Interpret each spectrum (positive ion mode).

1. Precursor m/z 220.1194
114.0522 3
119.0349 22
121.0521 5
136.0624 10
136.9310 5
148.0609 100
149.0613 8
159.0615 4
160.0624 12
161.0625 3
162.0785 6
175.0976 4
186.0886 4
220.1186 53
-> Tentatively Zeatin, CC(=CCNc1nc[nH]c2ncnc1-2)CO (C10H13N5O, [M+H]+). tR 32 s.
Peak assignments: 119.0349 = C5H3N4+ | 136.0624 = C5H6N5+ loss of C5H8O | 148.0609 = C6H6N5+ loss of C4H8O | 160.0624 = C7H6N5+ loss of C3H8O | 175.0976 = C9H11N4+ loss of CH3NO | 220.1186 = C10H14N5O+ precursor
Candidates for C10H13N5O [M+H]+, with the chance of each: Zeatin, CC(=CCNc1nc[nH]c2ncnc1-2)CO 0.55 | 3-ethyl-1-(7H-purin-6-yl)azetidin-3-ol, CCC1(O)CN(c2ncnc3nc[nH]c23)C1 0.09 | something else 0.36

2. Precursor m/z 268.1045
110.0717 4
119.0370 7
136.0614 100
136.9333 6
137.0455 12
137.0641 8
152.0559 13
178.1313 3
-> [M+H]+ of C10H13N5O4, probably Adenosine, Nc1ncnc2c1ncn2C1OC(CO)C(O)C1O. tR 34 s.
Peak assignments: 110.0717 = C5H8N3+ | 136.0614 = C5H6N5+ protonated adenine | 137.0455 = C5H5N4O+ | 152.0559 = C5H6N5O+
Candidates for C10H13N5O4 [M+H]+, with the chance of each: Adenosine, Nc1ncnc2c1ncn2C1OC(CO)C(O)C1O 0.85 | something else 0.15

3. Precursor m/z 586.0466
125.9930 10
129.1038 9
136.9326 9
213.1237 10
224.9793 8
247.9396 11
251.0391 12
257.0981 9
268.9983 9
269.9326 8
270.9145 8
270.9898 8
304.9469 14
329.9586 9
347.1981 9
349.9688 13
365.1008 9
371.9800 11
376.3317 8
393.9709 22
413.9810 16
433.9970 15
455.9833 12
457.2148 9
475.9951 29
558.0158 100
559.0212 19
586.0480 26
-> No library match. Formula candidates: C15H23N3NaO16P2+, score 0.09. Precursor loses C2H4 to 558.0158. tR 80 s.

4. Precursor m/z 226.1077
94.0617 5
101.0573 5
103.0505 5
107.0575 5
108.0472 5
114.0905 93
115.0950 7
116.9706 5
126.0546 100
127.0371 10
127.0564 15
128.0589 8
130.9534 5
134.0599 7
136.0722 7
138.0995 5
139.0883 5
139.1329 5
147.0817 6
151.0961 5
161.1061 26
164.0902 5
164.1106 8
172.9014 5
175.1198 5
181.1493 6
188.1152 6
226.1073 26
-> C11H16NO4+; most likely C11H15NO4 as [M+H]+. No structure assigned. tR 172 s.
Peak assignments: 114.0905 = C6H12NO+ | 126.0546 = C6H8NO2+ | 134.0599 = C8H8NO+ loss of C3H8O3 | 226.1073 = C11H16NO4+ precursor

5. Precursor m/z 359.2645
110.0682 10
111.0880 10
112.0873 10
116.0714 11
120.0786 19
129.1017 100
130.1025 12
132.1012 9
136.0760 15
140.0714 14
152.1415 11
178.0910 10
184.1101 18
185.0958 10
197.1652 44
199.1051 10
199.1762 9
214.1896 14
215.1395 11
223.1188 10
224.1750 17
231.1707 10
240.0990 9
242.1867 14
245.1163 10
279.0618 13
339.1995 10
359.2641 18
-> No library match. Formula: undetermined. Fragments with one fitting formula: 140.0714 C7H10NO2+, 116.0714 C5H10NO2+. tR 175 s.

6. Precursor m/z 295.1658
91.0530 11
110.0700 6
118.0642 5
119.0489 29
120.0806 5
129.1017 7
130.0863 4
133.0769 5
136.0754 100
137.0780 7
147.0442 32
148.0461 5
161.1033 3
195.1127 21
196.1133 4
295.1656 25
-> [M+H]+ of C15H22N2O4; probably H-Tyr-Leu-OH, CC(C)CC(NC(=O)C(N)Cc1ccc(O)cc1)C(=O)O or a near isomer. tR 181 s.
Peak assignments: 91.0530 = C7H7+ | 118.0642 = C8H8N+ | 119.0489 = C8H7O+ | 120.0806 = C8H10N+ | 129.1017 = C6H13N2O+ | 130.0863 = C6H12NO2+ | 133.0769 = C8H9N2+ | 136.0754 = C8H10NO+ | 147.0442 = C9H7O2+ | 195.1127 = C10H15N2O2+ | 295.1656 = C15H23N2O4+ precursor

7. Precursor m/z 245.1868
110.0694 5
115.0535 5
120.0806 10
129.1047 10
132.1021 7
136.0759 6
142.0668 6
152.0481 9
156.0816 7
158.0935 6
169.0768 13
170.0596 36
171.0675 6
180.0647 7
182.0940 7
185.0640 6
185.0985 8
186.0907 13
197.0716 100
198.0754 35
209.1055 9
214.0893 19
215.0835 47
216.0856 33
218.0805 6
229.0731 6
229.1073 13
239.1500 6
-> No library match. Formula: undetermined. tR 183 s.

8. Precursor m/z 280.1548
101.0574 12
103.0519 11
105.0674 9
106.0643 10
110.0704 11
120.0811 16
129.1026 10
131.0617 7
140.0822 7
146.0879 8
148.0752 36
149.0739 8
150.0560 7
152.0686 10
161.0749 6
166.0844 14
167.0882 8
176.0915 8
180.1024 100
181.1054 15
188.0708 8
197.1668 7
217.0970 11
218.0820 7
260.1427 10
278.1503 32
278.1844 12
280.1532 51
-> Tentative composition C15H22NO4+. tR 187 s.
Peak assignments: 106.0643 = C7H8N+ | 120.0811 = C8H10N+ | 148.0752 = C9H10NO+ | 150.0560 = C8H8NO2+ | 176.0915 = C7H14NO4+ | 180.1024 = C10H14NO2+ | 218.0820 = C12H12NO3+ loss of C3H10O

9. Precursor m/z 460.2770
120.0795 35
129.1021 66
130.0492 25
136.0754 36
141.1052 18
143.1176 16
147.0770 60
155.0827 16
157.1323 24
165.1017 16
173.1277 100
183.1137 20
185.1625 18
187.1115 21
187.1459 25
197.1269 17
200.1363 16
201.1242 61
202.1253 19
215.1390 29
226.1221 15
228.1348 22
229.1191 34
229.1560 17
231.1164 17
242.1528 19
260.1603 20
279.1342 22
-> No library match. Formula: undetermined. tR 188 s.

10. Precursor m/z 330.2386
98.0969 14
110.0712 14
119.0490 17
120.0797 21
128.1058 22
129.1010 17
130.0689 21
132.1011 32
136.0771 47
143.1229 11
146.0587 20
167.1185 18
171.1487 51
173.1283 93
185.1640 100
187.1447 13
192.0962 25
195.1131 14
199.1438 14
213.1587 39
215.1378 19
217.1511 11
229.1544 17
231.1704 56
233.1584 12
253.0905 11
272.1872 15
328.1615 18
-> Tentative composition C16H32N3O4+. tR 190 s.
Peak assignments: 98.0969 = C6H12N+ | 110.0712 = C5H8N3+ | 119.0490 = C8H7O+ | 120.0797 = C8H10N+ | 128.1058 = C7H14NO+ | 129.1010 = C6H13N2O+ | 132.1011 = C6H14NO2+ | 146.0587 = C9H8NO+ | 167.1185 = C9H15N2O+ | 171.1487 = C9H19N2O+ | 173.1283 = C8H17N2O2+ | 185.1640 = C10H21N2O+ | 187.1447 = C9H19N2O2+ | 192.0962 = C6H14N3O4+ | 199.1438 = C10H19N2O2+ | 213.1587 = C11H21N2O2+ | 215.1378 = C10H19N2O3+ | 229.1544 = C11H21N2O3+ | 231.1704 = C11H23N2O3+ loss of C5H9NO | 272.1872 = C14H26NO4+ loss of C2H6N2
Candidates for C16H31N3O4 [M+H]+, with the chance of each: Val-Val-Ile, CCC(C)C(NC(=O)C(NC(=O)C(N)C(C)C)C(C)C)C(=O)O 0.10 | Ile-Val-Val, CCC(C)C(N)C(=O)NC(C(=O)NC(C(=O)O)C(C)C)C(C)C 0.08 | Leu-Val-Val, CC(C)CC(N)C(=O)NC(C(=O)NC(C(=O)O)C(C)C)C(C)C 0.06 | Val-Ile-Val, CCC(C)C(NC(=O)C(N)C(C)C)C(=O)NC(C(=O)O)C(C)C 0.03 | something else 0.73

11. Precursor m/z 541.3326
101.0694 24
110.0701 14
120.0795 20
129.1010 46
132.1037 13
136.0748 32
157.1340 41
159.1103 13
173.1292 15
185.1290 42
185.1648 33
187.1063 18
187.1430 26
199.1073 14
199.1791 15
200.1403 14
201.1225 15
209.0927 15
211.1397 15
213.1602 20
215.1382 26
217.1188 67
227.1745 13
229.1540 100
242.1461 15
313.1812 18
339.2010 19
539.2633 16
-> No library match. Formula candidates: C24H49N2O11+, score 0.11. Fragments with one fitting formula: 101.0694 C4H9N2O+. tR 192 s.

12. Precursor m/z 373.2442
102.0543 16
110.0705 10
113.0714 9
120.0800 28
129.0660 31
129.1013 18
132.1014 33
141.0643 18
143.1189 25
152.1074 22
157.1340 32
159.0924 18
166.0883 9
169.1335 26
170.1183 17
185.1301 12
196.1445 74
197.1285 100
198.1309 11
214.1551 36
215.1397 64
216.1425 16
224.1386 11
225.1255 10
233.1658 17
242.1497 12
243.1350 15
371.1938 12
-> C17H33N4O5+; most likely C17H32N4O5 as [M+H]+. No structure assigned. tR 193 s.
Peak assignments: 102.0543 = C4H8NO2+ | 110.0705 = C5H8N3+ | 113.0714 = C5H9N2O+ | 120.0800 = C8H10N+ | 129.0660 = C5H9N2O2+ | 129.1013 = C6H13N2O+ | 132.1014 = C6H14NO2+ | 141.0643 = C6H9N2O2+ | 143.1189 = C7H15N2O+ | 152.1074 = C9H14NO+ | 157.1340 = C8H17N2O+ | 159.0924 = C10H11N2+ | 169.1335 = C9H17N2O+ | 170.1183 = C9H16NO2+ | 196.1445 = C10H18N3O+ | 197.1285 = C10H17N2O2+ | 214.1551 = C10H20N3O2+ | 215.1397 = C10H19N2O3+ | 224.1386 = C11H18N3O2+ | 233.1658 = C14H21N2O+ | 242.1497 = C11H20N3O3+ | 243.1350 = C11H19N2O4+

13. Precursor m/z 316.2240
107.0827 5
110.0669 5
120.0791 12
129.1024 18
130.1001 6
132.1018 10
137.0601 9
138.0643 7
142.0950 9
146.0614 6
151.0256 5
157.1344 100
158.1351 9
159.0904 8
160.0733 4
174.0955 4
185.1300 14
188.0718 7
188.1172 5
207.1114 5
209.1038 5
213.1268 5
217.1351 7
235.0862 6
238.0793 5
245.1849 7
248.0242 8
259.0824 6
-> Tentative composition C15H30N3O4+. tR 194 s.
Peak assignments: 107.0827 = C3H11N2O2+ | 129.1024 = C6H13N2O+ | 132.1018 = C6H14NO2+ | 137.0601 = C8H9O2+ | 157.1344 = C8H17N2O+ | 159.0904 = C10H11N2+ | 245.1849 = C12H25N2O3+ loss of C3H5NO
Candidates for C15H29N3O4 [M+H]+, with the chance of each: Leu-Ala-Leu, CC(C)CC(N)C(=O)NC(C)C(=O)NC(CC(C)C)C(=O)O 0.19 | Ala-Leu-Ile, CCC(C)C(NC(=O)C(CC(C)C)NC(=O)C(C)N)C(=O)O 0.09 | Ala-Ile-Ile, CCC(C)C(NC(=O)C(NC(=O)C(C)N)C(C)CC)C(=O)O 0.06 | Ala-Leu-Leu, CC(C)CC(NC(=O)C(CC(C)C)NC(=O)C(C)N)C(=O)O 0.05 | Ala-Ile-Leu, CCC(C)C(NC(=O)C(C)N)C(=O)NC(CC(C)C)C(=O)O 0.04 | something else 0.57

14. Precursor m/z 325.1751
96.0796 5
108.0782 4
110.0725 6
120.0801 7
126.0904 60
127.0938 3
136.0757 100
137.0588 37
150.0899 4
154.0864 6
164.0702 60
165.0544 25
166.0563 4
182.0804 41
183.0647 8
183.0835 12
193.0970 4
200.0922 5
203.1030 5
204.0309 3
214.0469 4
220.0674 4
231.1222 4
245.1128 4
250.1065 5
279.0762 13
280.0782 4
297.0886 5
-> Tentative composition C16H25N2O5+. The call may need more than this one scan. tR 197 s.
Peak assignments: 96.0796 = C6H10N+ | 120.0801 = C8H10N+ | 126.0904 = C7H12NO+ | 136.0757 = C8H10NO+ | 137.0588 = C8H9O2+ | 150.0899 = C9H12NO+ | 154.0864 = C8H12NO2+ | 164.0702 = C9H10NO2+ | 165.0544 = C9H9O3+ | 182.0804 = C9H12NO3+ | 183.0647 = C9H11O4+ | 193.0970 = C10H13N2O2+ | 200.0922 = C9H14NO4+ | 203.1030 = C8H15N2O4+ | 245.1128 = C10H17N2O5+ loss of C6H8 | 250.1065 = C13H16NO4+ loss of C3H9NO

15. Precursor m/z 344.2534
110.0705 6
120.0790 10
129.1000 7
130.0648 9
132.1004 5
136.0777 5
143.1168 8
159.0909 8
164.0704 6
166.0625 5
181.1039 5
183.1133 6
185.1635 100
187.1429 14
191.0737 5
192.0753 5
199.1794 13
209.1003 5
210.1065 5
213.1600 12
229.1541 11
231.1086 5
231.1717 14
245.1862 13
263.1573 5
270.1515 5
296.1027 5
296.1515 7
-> [M+H]+ of C17H33N3O4; a weak lead is Val-Leu-Ile, CCC(C)C(NC(=O)C(CC(C)C)NC(=O)C(N)C(C)C)C(=O)O or something close to it. tR 198 s.
Peak assignments: 110.0705 = C5H8N3+ | 130.0648 = C9H8N+ | 132.1004 = C6H14NO2+ | 143.1168 = C7H15N2O+ | 159.0909 = C10H11N2+ | 164.0704 = C9H10NO2+ | 183.1133 = C9H15N2O2+ | 185.1635 = C10H21N2O+ | 187.1429 = C9H19N2O2+ | 199.1794 = C11H23N2O+ | 213.1600 = C11H21N2O2+ | 229.1541 = C11H21N2O3+ | 231.1717 = C11H23N2O3+ | 245.1862 = C12H25N2O3+ loss of C5H9NO
Candidates for C17H33N3O4 [M+H]+, with the chance of each: Val-Ile-Ile, CCC(C)C(NC(=O)C(NC(=O)C(N)C(C)C)C(C)CC)C(=O)O 0.23 | Val-Leu-Ile, CCC(C)C(NC(=O)C(CC(C)C)NC(=O)C(N)C(C)C)C(=O)O 0.14 | Val-Ile-Leu, CCC(C)C(NC(=O)C(N)C(C)C)C(=O)NC(CC(C)C)C(=O)O 0.08 | Ile-Val-Leu, CCC(C)C(N)C(=O)NC(C(=O)NC(CC(C)C)C(=O)O)C(C)C 0.05 | Leu-Val-Ile, CCC(C)C(NC(=O)C(NC(=O)C(N)CC(C)C)C(C)C)C(=O)O 0.03 | something else 0.47

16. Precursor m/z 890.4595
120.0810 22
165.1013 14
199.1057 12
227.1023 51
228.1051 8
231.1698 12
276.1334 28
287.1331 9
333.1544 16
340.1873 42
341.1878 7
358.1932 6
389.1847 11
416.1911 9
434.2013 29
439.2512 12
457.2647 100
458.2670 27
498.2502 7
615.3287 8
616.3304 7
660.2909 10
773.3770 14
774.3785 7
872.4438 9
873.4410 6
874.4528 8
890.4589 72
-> C41H64N9O13+; most likely C41H63N9O13 as [M+H]+. No structure assigned. tR 199 s.
Peak assignments: 120.0810 = C8H10N+ | 165.1013 = C9H13N2O+ | 231.1698 = C11H23N2O3+ | 872.4438 = C41H62N9O12+ loss of H2O | 873.4410 = C41H61N8O13+ loss of NH3 | 890.4589 = C41H64N9O13+ precursor

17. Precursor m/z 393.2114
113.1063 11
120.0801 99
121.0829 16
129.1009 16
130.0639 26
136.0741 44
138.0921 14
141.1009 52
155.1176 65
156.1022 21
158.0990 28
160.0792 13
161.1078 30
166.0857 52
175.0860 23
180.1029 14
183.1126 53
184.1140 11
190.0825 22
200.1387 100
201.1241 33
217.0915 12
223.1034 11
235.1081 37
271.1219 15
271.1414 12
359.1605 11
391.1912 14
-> Tentative composition C19H29N4O5+. tR 199 s.
Peak assignments: 113.1063 = C6H13N2+ | 120.0801 = C8H10N+ | 129.1009 = C6H13N2O+ | 130.0639 = C9H8N+ | 138.0921 = C8H12NO+ | 141.1009 = C7H13N2O+ | 155.1176 = C8H15N2O+ | 156.1022 = C8H14NO2+ | 161.1078 = C10H13N2+ | 166.0857 = C9H12NO2+ | 175.0860 = C10H11N2O+ | 180.1029 = C10H14NO2+ | 183.1126 = C9H15N2O2+ | 190.0825 = C6H12N3O4+ | 200.1387 = C9H18N3O2+ | 201.1241 = C9H17N2O3+ | 217.0915 = C7H13N4O4+ | 223.1034 = C6H15N4O5+ | 235.1081 = C12H15N2O3+
Candidates for C19H28N4O5 [M+H]+, with the chance of each: Asn-Leu-Phe, CC(C)CC(NC(=O)C(N)CC(N)=O)C(=O)NC(Cc1ccccc1)C(=O)O 0.15 | Leu-Asn-Phe, CC(C)CC(N)C(=O)NC(CC(N)=O)C(=O)NC(Cc1ccccc1)C(=O)O 0.07 | Asn-Ile-Phe, CCC(C)C(NC(=O)C(N)CC(N)=O)C(=O)NC(Cc1ccccc1)C(=O)O 0.05 | Ile-Asn-Phe, CCC(C)C(N)C(=O)NC(CC(N)=O)C(=O)NC(Cc1ccccc1)C(=O)O 0.04 | something else 0.69

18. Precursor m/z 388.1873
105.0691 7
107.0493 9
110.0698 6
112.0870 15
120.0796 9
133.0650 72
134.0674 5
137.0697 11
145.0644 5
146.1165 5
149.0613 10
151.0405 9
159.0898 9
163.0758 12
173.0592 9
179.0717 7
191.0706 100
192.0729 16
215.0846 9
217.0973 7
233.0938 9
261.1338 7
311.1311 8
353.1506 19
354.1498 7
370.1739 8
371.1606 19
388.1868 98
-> C20H26N3O5+; most likely C20H25N3O5 as [M+H]+. No structure assigned. tR 206 s.
Peak assignments: 105.0691 = C8H9+ | 107.0493 = C7H7O+ | 110.0698 = C5H8N3+ | 112.0870 = C5H10N3+ | 120.0796 = C8H10N+ | 133.0650 = C9H9O+ | 137.0697 = C7H9N2O+ | 145.0644 = C10H9O+ | 146.1165 = C7H16NO2+ | 163.0758 = C10H11O2+ | 173.0592 = C11H9O2+ | 191.0706 = C11H11O3+ | 215.0846 = C17H11+ | 217.0973 = C12H13N2O2+ | 233.0938 = C17H13O+ | 353.1506 = C20H21N2O4+ loss of H2O + NH3 | 370.1739 = C20H24N3O4+ loss of H2O | 371.1606 = C20H23N2O5+ loss of NH3 | 388.1868 = C20H26N3O5+ precursor

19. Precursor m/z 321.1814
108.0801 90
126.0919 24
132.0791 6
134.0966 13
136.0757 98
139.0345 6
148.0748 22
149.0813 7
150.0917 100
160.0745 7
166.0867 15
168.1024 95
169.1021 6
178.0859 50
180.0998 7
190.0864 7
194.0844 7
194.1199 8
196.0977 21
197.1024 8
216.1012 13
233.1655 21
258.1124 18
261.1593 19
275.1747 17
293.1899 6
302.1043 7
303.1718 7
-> C17H25N2O4+; most likely C17H24N2O4 as [M+H]+. No structure assigned. A better scan would help confirm this. tR 221 s.
Peak assignments: 108.0801 = C7H10N+ | 126.0919 = C7H12NO+ | 132.0791 = C9H10N+ | 134.0966 = C9H12N+ | 136.0757 = C8H10NO+ | 148.0748 = C9H10NO+ | 149.0813 = C6H13O4+ | 150.0917 = C9H12NO+ | 160.0745 = C10H10NO+ | 166.0867 = C9H12NO2+ | 168.1024 = C9H14NO2+ | 169.1021 = C13H13+ | 178.0859 = C10H12NO2+ | 190.0864 = C11H12NO2+ | 196.0977 = C10H14NO3+ | 216.1012 = C13H14NO2+ | 233.1655 = C14H21N2O+ loss of C3H4O3 | 258.1124 = C15H16NO3+ loss of C2H9NO | 261.1593 = C15H21N2O2+ loss of C2H4O2 | 275.1747 = C16H23N2O2+ loss of CH2O2 | 303.1718 = C17H23N2O3+ loss of H2O

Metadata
Organism or sample type: Homo sapiens
MS platform: maXis
Method: organic extract, maXis
Material: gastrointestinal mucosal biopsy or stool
Study: Human dataset
MassIVE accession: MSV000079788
